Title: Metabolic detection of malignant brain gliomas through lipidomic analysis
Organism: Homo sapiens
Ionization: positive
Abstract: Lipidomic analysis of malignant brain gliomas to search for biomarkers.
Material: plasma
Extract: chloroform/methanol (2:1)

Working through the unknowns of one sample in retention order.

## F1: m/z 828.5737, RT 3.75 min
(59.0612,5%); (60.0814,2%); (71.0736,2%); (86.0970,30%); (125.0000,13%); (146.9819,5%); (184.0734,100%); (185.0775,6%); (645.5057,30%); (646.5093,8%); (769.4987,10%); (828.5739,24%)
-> Ion formula probably C43H84NNaO10P+. Likely class: Glycerophospholipids. Another ion of the same compound would help confirm this. Estimated probability 0.87.

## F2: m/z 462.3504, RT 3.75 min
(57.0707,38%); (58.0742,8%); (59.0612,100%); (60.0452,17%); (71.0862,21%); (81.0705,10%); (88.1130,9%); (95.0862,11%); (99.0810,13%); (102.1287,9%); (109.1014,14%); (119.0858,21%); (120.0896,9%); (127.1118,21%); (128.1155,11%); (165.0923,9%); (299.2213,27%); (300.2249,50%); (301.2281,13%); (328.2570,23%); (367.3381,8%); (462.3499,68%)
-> Low-mass fragments fit 119.0858 C9H11+, 71.0862 C5H11+, 60.0452 C2H6NO+, 59.0612 C2H7N2+, 57.0707 C4H9+.

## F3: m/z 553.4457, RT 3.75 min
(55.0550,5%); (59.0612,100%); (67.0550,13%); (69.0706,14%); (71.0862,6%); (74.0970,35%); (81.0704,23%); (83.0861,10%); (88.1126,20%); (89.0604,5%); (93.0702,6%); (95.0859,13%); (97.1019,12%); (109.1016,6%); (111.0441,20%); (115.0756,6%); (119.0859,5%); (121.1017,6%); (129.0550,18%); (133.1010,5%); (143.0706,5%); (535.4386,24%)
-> Neutral losses: H2O to 535.4386. Low-mass fragments fit 88.1126 C5H14N+, 81.0704 C6H9+, 74.0970 C4H12N+, 69.0706 C5H9+, 59.0612 C2H7N2+. Ranked ion formulas (unconfirmed): C34H57N4O2+, score 0.18.

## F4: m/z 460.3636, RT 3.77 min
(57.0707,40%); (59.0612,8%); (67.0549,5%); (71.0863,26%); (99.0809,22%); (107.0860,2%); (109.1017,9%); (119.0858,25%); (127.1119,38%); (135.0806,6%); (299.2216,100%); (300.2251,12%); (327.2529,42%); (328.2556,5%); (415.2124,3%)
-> Main product ions: 327.2529 C19H35O4+, 299.2216 C17H31O4+, 127.1119 C8H15O+, 57.0707 C4H9+. Ion formula probably C25H50NO6+.

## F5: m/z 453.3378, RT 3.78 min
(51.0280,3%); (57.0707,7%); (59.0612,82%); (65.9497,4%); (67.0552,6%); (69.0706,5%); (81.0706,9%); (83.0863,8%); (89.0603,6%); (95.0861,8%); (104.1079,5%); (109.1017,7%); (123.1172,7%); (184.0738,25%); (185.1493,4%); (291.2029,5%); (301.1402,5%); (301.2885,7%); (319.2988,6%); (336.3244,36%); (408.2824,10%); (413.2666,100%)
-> Low-mass fragments fit 95.0861 C7H11+, 83.0863 C6H11+, 81.0706 C6H9+, 59.0612 C2H7N2+, 57.0707 C4H9+.

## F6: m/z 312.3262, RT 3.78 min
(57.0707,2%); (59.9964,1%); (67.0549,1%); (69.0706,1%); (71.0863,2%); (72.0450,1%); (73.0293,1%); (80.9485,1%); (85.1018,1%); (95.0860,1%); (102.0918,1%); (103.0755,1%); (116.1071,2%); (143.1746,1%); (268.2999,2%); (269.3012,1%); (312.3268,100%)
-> Assigned ions: 268.2999 C18H38N+, 57.0707 C4H9+. Likely formula C20H41NO ([M+H]+, ion C20H42NO+). Estimated probability 0.72.
Ranked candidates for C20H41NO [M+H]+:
- Icosanamide, CCCCCCCCCCCCCCCCCCCC(N)=O 13%
- N,N-dimethyloctadecanamide, CCCCCCCCCCCCCCCCCC(=O)N(C)C 4%
- other 83%

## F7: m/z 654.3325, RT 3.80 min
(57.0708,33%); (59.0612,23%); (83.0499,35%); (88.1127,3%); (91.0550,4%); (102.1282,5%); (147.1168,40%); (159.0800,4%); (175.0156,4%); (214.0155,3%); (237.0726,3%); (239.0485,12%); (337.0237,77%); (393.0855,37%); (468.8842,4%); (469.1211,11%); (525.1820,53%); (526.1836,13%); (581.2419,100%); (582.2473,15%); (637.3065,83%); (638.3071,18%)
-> Neutral losses: NH3 to 637.3065. Fragments: 637.3065 C33H51O8P2+, 581.2419 C29H43O8P2+, 525.1820 C25H35O8P2+, 393.0855 C15H23O8P2+, 147.1168 C11H15+, 83.0499 C5H7O+. Ion formula probably C33H54NO8P2+. Estimated probability 0.79.
Ranked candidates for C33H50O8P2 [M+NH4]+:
- CC(C)(C)c1ccc(OP2(=O)OCC3(CO2)COP(=O)(Oc2ccc(C(C)(C)C)cc2C(C)(C)C)OC3)c(C(C)(C)C)c1 51%
- other 49%

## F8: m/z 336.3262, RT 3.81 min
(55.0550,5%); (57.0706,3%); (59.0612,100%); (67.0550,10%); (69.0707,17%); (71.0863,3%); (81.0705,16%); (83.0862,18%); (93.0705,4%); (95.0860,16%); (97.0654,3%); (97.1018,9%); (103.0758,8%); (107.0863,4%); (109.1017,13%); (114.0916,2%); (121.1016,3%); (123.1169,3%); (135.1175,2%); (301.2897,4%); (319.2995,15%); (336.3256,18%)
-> Neutral losses: NH3 to 319.2995. Ion formula C22H42NO+; adduct and structure open. This scan alone may not settle the call.

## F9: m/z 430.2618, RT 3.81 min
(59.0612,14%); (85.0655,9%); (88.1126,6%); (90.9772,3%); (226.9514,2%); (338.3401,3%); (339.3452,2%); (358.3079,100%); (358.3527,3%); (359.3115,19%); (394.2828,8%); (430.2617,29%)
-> Low-mass fragments fit 88.1126 C5H14N+, 59.0612 C2H7N2+.

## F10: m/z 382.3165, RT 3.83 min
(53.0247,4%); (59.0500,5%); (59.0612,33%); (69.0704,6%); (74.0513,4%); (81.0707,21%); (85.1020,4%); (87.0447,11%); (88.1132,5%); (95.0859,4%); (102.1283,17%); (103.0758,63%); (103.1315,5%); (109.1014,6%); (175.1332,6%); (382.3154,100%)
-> Low-mass fragments fit 102.1283 C6H16N+, 87.0447 C4H7O2+, 81.0707 C6H9+, 69.0704 C5H9+, 59.0612 C2H7N2+. Ranked ion formulas (unconfirmed): C20H40N5O2+, score 0.36.

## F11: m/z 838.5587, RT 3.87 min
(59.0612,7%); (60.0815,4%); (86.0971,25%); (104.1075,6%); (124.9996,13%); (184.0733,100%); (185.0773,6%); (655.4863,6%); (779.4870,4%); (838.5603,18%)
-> Ion formula probably C44H82NNaO10P+. Another ion of the same compound would help confirm this. Estimated probability 0.70.

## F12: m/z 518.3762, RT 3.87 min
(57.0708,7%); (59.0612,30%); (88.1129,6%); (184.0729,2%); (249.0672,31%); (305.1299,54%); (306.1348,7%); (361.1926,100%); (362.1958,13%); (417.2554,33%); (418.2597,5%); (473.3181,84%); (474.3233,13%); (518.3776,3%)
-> Neutral losses: C2H7N to 473.3181. Low-mass fragments fit 88.1129 C5H14N+, 59.0612 C2H7N2+, 57.0708 C4H9+.

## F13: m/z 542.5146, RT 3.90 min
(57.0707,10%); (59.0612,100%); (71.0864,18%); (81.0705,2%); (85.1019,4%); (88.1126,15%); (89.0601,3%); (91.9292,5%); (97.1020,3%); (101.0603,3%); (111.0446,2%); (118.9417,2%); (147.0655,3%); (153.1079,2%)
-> Low-mass fragments fit 88.1126 C5H14N+, 71.0864 C5H11+, 59.0612 C2H7N2+, 57.0707 C4H9+.

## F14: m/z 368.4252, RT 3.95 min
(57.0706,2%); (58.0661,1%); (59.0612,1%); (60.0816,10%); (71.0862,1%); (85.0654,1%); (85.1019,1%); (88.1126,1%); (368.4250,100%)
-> [M]+ of C25H54N; probably docosyl(trimethyl)azanium, CCCCCCCCCCCCCCCCCCCCCC[N+](C)(C)C or a near isomer. Likely class: Organonitrogen compounds. Estimated probability 0.77.
Ranked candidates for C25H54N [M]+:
- docosyl(trimethyl)azanium, CCCCCCCCCCCCCCCCCCCCCC[N+](C)(C)C 77%
- other 23%

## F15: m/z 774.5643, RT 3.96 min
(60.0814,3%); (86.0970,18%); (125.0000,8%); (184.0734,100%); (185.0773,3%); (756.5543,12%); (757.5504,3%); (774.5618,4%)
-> Neutral losses: H2O to 756.5543. Likely formula C42H80NO9P ([M+H]+, ion C42H81NO9P+). Likely class: Glycerophospholipids. Estimated probability 0.86.

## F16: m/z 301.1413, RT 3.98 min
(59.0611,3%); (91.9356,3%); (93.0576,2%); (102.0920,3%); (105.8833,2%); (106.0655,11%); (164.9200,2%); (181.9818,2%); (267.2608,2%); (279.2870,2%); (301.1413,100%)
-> Low-mass fragments fit 106.0655 C7H8N+, 59.0611 C2H7N2+.

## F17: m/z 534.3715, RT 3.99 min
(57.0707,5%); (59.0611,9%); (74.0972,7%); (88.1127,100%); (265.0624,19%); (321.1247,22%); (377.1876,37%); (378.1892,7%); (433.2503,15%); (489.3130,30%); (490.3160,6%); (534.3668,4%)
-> Neutral losses: C2H7N to 489.3130. Low-mass fragments fit 88.1127 C5H14N+, 74.0972 C4H12N+, 59.0611 C2H7N2+.

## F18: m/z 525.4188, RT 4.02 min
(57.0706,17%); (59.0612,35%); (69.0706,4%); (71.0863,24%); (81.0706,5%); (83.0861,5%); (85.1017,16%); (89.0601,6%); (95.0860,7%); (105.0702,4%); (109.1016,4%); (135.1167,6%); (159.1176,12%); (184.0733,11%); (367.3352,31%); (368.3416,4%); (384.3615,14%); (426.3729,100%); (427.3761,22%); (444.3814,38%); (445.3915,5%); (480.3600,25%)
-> Low-mass fragments fit 159.1176 C12H15+, 85.1017 C6H13+, 71.0863 C5H11+, 59.0612 C2H7N2+, 57.0706 C4H9+.

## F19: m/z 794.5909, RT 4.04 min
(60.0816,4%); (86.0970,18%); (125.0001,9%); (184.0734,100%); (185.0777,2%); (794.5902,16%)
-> Assigned ions: 125.0001 C2H6O4P+, 86.0970 C5H12N+. Tentatively the lipid PC O-34:1;O3 (C42H84NO10P, [M+H]+). Estimated probability 0.67.

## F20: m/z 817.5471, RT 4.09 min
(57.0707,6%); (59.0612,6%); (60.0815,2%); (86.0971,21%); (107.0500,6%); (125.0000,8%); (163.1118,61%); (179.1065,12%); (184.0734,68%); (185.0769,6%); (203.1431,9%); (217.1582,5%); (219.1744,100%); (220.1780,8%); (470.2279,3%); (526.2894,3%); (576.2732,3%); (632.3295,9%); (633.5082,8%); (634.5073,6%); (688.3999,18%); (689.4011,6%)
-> Low-mass fragments fit 86.0971 C5H12N+, 59.0612 C2H7N2+, 57.0707 C4H9+.

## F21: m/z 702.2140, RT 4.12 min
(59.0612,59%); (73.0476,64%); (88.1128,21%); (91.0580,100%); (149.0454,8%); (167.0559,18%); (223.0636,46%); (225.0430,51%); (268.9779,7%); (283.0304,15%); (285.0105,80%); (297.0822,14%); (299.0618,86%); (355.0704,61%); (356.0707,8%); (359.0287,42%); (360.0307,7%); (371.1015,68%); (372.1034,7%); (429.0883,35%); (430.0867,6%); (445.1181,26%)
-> Reads as siloxane background ion. Estimated probability 0.95.

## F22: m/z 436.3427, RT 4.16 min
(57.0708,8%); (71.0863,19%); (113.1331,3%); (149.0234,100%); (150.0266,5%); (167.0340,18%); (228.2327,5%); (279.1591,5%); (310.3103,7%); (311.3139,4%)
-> Likely formula C26H42O4 ([M+NH4]+, ion C26H46NO4+). Likely class: Benzene and substituted derivatives. Estimated probability 0.92.
Ranked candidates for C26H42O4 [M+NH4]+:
- Dinonyl phthalate, CCCCCCCCCOC(=O)c1ccccc1C(=O)OCCCCCCCCC 11%
- Octyl decyl phthalate, CCCCCCCCCCOC(=O)c1ccccc1C(=O)OCCCCCCCC 5%
- 1-O-heptyl 2-O-undecyl benzene-1,2-dicarboxylate, CCCCCCCCCCCOC(=O)c1ccccc1C(=O)OCCCCCCC 4%
- bis(2-ethylheptyl) benzene-1,2-dicarboxylate, CCCCCC(CC)COC(=O)c1ccccc1C(=O)OCC(CC)CCCCC 3%
- other 77%
